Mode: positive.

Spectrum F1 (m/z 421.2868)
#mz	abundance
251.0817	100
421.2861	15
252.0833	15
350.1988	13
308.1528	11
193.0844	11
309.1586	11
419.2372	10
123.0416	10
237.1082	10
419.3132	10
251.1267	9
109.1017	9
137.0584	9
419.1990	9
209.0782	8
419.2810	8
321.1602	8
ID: Likely formula C27H36N2O2 ([M+H]+, ion C27H37N2O2+). Likely class: Anthracenes. A better scan would help confirm this. RT 9.6 min.
Possible structures for C27H36N2O2 [M+H]+ (probability): 1-(2-ethylhexylamino)-4-(pentylamino)anthracene-9,10-dione, CCCCCNc1ccc(NCC(CC)CCCC)c2c1C(=O)c1ccccc1C2=O: 0.08; CCCCCCCCNc1ccc(NCCCCC)c2c1C(=O)c1ccccc1C2=O (in silico): 0.08; CCCCC(CC)CNc1ccc(NCCC(C)C)c2c1C(=O)c1ccccc1C2=O: 0.07; not listed: 0.77

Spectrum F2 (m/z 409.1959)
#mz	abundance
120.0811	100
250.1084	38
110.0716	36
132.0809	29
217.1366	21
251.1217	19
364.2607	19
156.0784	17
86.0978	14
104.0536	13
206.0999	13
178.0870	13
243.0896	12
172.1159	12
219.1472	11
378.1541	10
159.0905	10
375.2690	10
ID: Mass differences fit CH5N to 378.1541. By mass alone: 132.0809 C9H10N+, 120.0811 C8H10N+, 110.0716 C5H8N3+. Commonly read as 120.0811 (phenylalanine immonium), 110.0716 (histidine immonium), though other structures fit. No formula scored well. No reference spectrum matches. RT 3.8 min.

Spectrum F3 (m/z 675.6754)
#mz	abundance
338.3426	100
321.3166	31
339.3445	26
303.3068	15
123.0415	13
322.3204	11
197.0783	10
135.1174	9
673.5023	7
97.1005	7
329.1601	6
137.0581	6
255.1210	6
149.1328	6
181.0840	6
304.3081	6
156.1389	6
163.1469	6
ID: Tentatively the lipid FA 22:1 amide (C22H43NO, [2M+H]+). This ion alone may not settle the call. RT 9.2 min.

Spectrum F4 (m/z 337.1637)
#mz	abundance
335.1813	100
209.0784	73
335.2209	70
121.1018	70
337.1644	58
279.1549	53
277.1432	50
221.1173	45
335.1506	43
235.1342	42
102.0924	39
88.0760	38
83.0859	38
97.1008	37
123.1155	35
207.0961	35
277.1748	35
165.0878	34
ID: Mass differences fit C2H4O2 to 277.1432. By mass alone: 121.1018 C9H13+, 88.0760 C4H10NO+, 83.0859 C6H11+. No formula scored well. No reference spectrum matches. RT 9.8 min.

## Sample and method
Sample origin: Mus musculus
Mass spectrometer: maXis
Preparation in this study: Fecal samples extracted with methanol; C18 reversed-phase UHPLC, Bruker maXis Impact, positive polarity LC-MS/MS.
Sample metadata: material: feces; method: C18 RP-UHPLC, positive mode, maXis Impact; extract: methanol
Dataset: SEED Mouse Fecal
